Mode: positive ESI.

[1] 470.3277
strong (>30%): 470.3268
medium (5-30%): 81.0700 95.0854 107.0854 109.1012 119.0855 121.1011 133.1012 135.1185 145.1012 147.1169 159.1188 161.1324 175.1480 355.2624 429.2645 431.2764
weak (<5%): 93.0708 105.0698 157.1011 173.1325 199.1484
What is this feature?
Ion formula probably C29H44NO4+. Another ion of the same compound would help confirm this. (p = 0.78). Retention time: 4.2 min.
Fragment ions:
m/z 470.3268 precursor
m/z 355.2624 C24H35O2+
m/z 199.1484 C15H19+
m/z 175.1480 C13H19+
m/z 173.1325 C13H17+
m/z 161.1324 C12H17+
m/z 157.1011 C12H13+
m/z 147.1169 C11H15+
m/z 145.1012 C11H13+
m/z 133.1012 C10H13+
m/z 121.1011 C9H13+
m/z 119.0855 C9H11+
m/z 109.1012 C8H13+
m/z 107.0854 C8H11+
m/z 105.0698 C8H9+
m/z 95.0854 C7H11+
m/z 93.0708 C7H9+
m/z 81.0700 C6H9+

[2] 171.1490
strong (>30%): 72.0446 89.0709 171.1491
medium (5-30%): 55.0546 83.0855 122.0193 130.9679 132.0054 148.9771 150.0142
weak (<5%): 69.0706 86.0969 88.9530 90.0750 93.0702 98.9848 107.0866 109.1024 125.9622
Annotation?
[M+H]+ of C9H18N2O; best candidate, uncertain: 3-Cyclohexyl-1,1-dimethylurea, CN(C)C(=O)NC1CCCCC1. Likely class: Organic carbonic acids and derivatives. (p = 0.63). Retention time: 4.2 min.
Ranked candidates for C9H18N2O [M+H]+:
3-Cyclohexyl-1,1-dimethylurea, CN(C)C(=O)NC1CCCCC1 (63%)
none of these (37%)
Fragment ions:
m/z 171.1491 precursor
m/z 109.1024 C8H13+ loss of CH6N2O
m/z 89.0709 C3H9N2O+ loss of C6H10
m/z 83.0855 C6H11+ loss of C3H8N2O
m/z 72.0446 C3H6NO+ loss of C6H13N
m/z 69.0706 C5H9+
m/z 55.0546 C4H7+

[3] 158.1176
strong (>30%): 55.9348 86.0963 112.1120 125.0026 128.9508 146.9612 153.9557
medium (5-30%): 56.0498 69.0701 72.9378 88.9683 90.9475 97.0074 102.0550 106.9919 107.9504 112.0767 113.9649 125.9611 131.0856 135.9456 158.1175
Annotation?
C8H16NO2+; most likely C8H15NO2 as [M+H]+. No structure assigned. Much of the strong signal is not assigned to this ion. Retention time: 4.2 min.

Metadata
Organism or sample type: Mus musculus
Instrument: Q-Exactive
Preparation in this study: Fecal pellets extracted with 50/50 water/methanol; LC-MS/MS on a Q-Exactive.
Medium: high-fat diet
Latitude and longitude as deposited: 32.84 N, 117.26 W
Cage: 11
Time: collection 6
Extract: 50/50 water/methanol
Setting: On counter
Dose: 4 weeks
Treatment: room air control
Material: feces
Genotype: LDLR knockout
Data set: Mouse Fecal Metabolites
